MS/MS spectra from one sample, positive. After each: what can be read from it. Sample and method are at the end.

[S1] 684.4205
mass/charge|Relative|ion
666.367|14|
418.270|9|C23H36N3O4+
390.275|8|C22H36N3O3+
344.218|9|C16H30N3O5+
330.203|12|C15H28N3O5+
319.202|15|C18H27N2O3+
305.186|8|C17H25N2O3+
231.134|100|C10H19N2O4+
217.119|27|C9H17N2O4+
187.144|9|C9H19N2O2+
ID: Tentative composition C33H58N5O10+. tR 315 s.

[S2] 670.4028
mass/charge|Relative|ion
418.270|8|C23H36N3O4+
417.235|24|C18H33N4O7+
390.275|13|C22H36N3O3+
319.202|18|C18H27N2O3+
316.187|20|C14H26N3O5+
231.134|23|C10H19N2O4+
217.119|100|C9H17N2O4+
201.123|29|
187.144|10|C9H19N2O2+
173.129|33|C8H17N2O2+
ID: Tentative composition C32H56N5O10+. This scan alone may not settle the call. tR 313 s.

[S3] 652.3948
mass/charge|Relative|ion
581.316|10|C28H45N4O9+ (C4H9N lost)
417.235|7|C18H33N4O7+
390.276|13|C22H36N3O3+
337.213|8|C18H29N2O4+
319.202|20|C18H27N2O3+
316.187|22|C14H26N3O5+
217.119|100|C9H17N2O4+
201.123|26|
187.144|7|C9H19N2O2+
173.129|49|C8H17N2O2+
ID: Tentative composition C32H54N5O9+. Another ion of the same compound would help confirm this. tR 312 s.

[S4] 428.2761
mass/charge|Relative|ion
364.260|6|C20H34N3O3+ (CH2O2 + H2O lost)
311.197|19|C16H27N2O4+
294.190|11|
293.186|100|C16H25N2O3+
210.149|11|C12H20NO2+
200.165|6|C11H22NO2+
173.129|12|C8H17N2O2+
167.082|23|C8H11N2O2+
155.118|6|C8H15N2O+
129.102|7|C6H13N2O+
ID: Likely formula C21H37N3O6 ([M+H]+, ion C21H38N3O6+). tR 311 s.

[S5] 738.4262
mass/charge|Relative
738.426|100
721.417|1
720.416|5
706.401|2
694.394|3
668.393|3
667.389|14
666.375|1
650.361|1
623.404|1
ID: Mass differences fit H2O to 720.416, CH4O to 706.401. tR 307 s.

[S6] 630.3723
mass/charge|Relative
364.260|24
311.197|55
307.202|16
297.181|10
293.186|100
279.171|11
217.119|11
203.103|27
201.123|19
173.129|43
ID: Unassigned. tR 310 s.

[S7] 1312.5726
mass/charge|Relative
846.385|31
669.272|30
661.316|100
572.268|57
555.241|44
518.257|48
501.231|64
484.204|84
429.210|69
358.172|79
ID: Unassigned. tR 309 s.

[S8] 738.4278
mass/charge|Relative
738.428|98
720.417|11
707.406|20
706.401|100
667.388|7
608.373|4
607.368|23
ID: Mass differences fit H2O to 720.417, CH4O to 706.401. tR 313 s.

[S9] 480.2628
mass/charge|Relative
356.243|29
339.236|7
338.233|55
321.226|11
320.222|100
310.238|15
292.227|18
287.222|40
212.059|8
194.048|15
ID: Candidate ion formulas, none certain: C22H42NO8S+ (97% of fragment height). tR 316 s.

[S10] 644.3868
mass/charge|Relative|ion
364.260|35|C20H34N3O3+
311.197|57|C16H27N2O4+
307.202|20|C17H27N2O3+
297.181|41|C15H25N2O4+
293.186|100|C16H25N2O3+
279.171|48|C15H23N2O3+
217.119|70|C9H17N2O4+
201.123|21|
187.144|44|C9H19N2O2+
173.129|39|C8H17N2O2+
ID: Likely formula C30H53N5O10 ([M+H]+, ion C30H54N5O10+). tR 306 s.

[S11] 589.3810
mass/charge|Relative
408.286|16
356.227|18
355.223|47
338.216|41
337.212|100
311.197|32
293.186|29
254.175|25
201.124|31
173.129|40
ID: Candidate ion formulas, none certain: C28H53N4O9+ (97% of fragment height). tR 310 s.

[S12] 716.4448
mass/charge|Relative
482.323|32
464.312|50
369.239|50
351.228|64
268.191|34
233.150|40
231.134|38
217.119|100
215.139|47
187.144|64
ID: Unknown. tR 310 s.

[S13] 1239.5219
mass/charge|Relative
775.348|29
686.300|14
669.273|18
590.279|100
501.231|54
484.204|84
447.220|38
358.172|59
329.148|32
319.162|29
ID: No annotation. tR 308 s.

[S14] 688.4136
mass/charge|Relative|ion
408.286|20|C22H38N3O4+
341.207|72|C17H29N2O5+
330.202|17|C15H28N3O5+
323.197|100|C17H27N2O4+
297.181|11|C15H25N2O4+
258.170|11|
240.160|28|C13H22NO3+
217.118|70|C9H17N2O4+
215.139|22|C10H19N2O3+
187.144|42|C9H19N2O2+
ID: Tentative composition C32H58N5O11+. Another ion of the same compound would help confirm this. tR 314 s.

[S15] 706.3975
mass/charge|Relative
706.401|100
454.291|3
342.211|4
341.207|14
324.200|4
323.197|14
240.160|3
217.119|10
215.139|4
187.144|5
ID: Unknown. tR 316 s.

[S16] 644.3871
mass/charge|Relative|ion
417.235|7|C18H33N4O7+
410.265|13|C21H36N3O5+
364.260|28|C20H34N3O3+
316.187|22|C14H26N3O5+
311.197|57|C16H27N2O4+
294.190|9|
293.186|100|C16H25N2O3+
217.119|63|C9H17N2O4+
201.123|20|
173.129|43|C8H17N2O2+
ID: Likely formula C30H53N5O10 ([M+H]+, ion C30H54N5O10+). tR 317 s.

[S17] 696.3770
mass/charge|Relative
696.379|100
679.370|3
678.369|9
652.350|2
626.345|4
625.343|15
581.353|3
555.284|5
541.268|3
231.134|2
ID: Mass differences fit H2O to 678.369. Candidate ion formulas, none certain: C43H51N3NaO4+ (95% of fragment height). tR 306 s.

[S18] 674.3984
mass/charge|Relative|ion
341.207|70|C17H29N2O5+
337.212|31|C18H29N2O4+
323.197|100|C17H27N2O4+
311.197|36|C16H27N2O4+
307.202|33|C17H27N2O3+
300.171|38|C17H22N3O2+
293.186|42|C16H25N2O3+
217.119|86|C9H17N2O4+
187.144|32|C9H19N2O2+
173.129|49|C8H17N2O2+
ID: Tentative composition C31H56N5O11+. Another ion of the same compound would help confirm this. tR 317 s.

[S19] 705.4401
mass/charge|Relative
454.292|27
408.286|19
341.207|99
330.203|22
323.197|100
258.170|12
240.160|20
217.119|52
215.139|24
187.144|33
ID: No confident match or formula. tR 314 s.

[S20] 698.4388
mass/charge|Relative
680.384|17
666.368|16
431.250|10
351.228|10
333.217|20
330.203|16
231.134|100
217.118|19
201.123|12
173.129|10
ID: By mass alone: 173.129 C8H17N2O2+. Candidate ion formulas, none certain: C39H60N3O8+ (85% of fragment height). tR 313 s.

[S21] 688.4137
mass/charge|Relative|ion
431.251|23|
408.286|20|C22H38N3O4+
341.207|72|C17H29N2O5+
330.203|30|C15H28N3O5+
323.197|100|C17H27N2O4+
240.160|22|C13H22NO3+
231.134|57|C10H19N2O4+
217.119|89|C9H17N2O4+
215.139|29|C10H19N2O3+
187.144|55|C9H19N2O2+
ID: Tentative composition C32H58N5O11+. Another ion of the same compound would help confirm this. tR 309 s.

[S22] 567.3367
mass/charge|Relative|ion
567.337|100|C26H48N4NaO8+ (precursor)
549.326|2|C26H46N4NaO7+ (H2O lost)
523.311|4|
469.272|4|
468.268|36|
450.257|2|C21H37N3NaO6+
424.242|2|
422.263|3|
369.200|4|
ID: Likely formula C26H48N4O8 ([M+Na]+, ion C26H48N4NaO8+). Another ion of the same compound would help confirm this. tR 312 s.

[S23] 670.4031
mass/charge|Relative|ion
431.250|16|C19H35N4O7+
341.207|8|C17H29N2O5+
330.203|19|C15H28N3O5+
323.197|15|C17H27N2O4+
231.134|100|C10H19N2O4+
217.119|53|C9H17N2O4+
215.139|10|C10H19N2O3+
201.123|14|
187.144|19|C9H19N2O2+
173.129|18|C8H17N2O2+
ID: Tentative composition C32H56N5O10+. tR 308 s.

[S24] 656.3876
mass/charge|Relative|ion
376.260|32|C21H34N3O3+
323.197|43|C17H27N2O4+
309.181|41|C16H25N2O4+
305.186|63|C17H25N2O3+
291.171|46|C16H23N2O3+
231.134|35|C10H19N2O4+
217.119|100|C9H17N2O4+
201.124|20|
187.144|36|C9H19N2O2+
173.129|37|C8H17N2O2+
ID: Likely formula C31H53N5O10 ([M+H]+, ion C31H54N5O10+). tR 317 s.

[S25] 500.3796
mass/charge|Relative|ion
483.098|9|
465.088|10|
464.095|6|
447.120|8|
446.128|27|
445.125|34|
233.175|14|C12H25O4+
175.133|40|C9H19O3+
117.091|100|C6H13O2+
115.075|15|C6H11O2+
ID: Tentatively PPG (8), CC(O)COC(C)COC(C)COC(C)COC(C)COC(C)COC(C)COC(C)CO or a related isomer (C24H50O9, [M+NH4]+). Class: Organooxygen compounds. tR 308 s.
Ranked candidates for C24H50O9 [M+NH4]+: PPG (8), CC(O)COC(C)COC(C)COC(C)COC(C)COC(C)COC(C)COC(C)CO 0.43; none of these 0.57

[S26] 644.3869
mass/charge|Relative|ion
410.265|17|C21H36N3O5+
364.260|44|C20H34N3O3+
311.197|54|C16H27N2O4+
297.181|53|C15H25N2O4+
293.186|100|C16H25N2O3+
279.171|73|C15H23N2O3+
217.119|81|C9H17N2O4+
201.123|16|
187.144|49|C9H19N2O2+
173.129|36|C8H17N2O2+
ID: Likely formula C30H53N5O10 ([M+H]+, ion C30H54N5O10+). tR 311 s.

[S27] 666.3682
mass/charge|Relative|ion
666.369|100|C30H53N5NaO10+ (precursor)
648.358|4|C30H51N5NaO9+ (H2O lost)
622.341|4|C28H49N5NaO9+ (C2H4O lost)
596.335|5|
595.332|29|
551.342|3|
467.284|2|
319.202|5|
231.134|15|C10H19N2O4+
217.118|3|C9H17N2O4+
ID: Likely formula C30H53N5O10 ([M+Na]+, ion C30H53N5NaO10+). Another ion of the same compound would help confirm this. tR 316 s.

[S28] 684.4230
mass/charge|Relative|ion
667.371|9|
666.368|39|
431.250|12|C19H35N4O7+
344.218|8|C16H30N3O5+
330.203|12|C15H28N3O5+
319.202|13|C18H27N2O3+
231.134|100|C10H19N2O4+
217.119|28|C9H17N2O4+
187.144|12|C9H19N2O2+
173.129|10|C8H17N2O2+
ID: Tentative composition C33H58N5O10+. tR 311 s.

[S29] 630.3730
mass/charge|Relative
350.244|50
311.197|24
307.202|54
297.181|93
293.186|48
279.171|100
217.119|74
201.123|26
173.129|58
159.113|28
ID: By mass alone: 159.113 C7H15N2O2+. tR 317 s.

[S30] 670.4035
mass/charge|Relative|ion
431.250|13|C19H35N4O7+
330.203|18|C15H28N3O5+
323.197|13|C17H27N2O4+
316.187|8|C14H26N3O5+
231.134|25|C10H19N2O4+
217.119|100|C9H17N2O4+
215.139|24|C10H19N2O3+
201.124|16|
187.144|44|C9H19N2O2+
173.129|21|C8H17N2O2+
ID: Tentative composition C32H56N5O10+. tR 319 s.

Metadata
Organism or sample type: Streptomyces sp.
MS platform: Q Exactive
Medium: ISP-2 agar
Time: 14 days
Method: C18 reversed phase, positive mode DDA, Q Exactive
Material: culture extract
Extract: methanol
Project: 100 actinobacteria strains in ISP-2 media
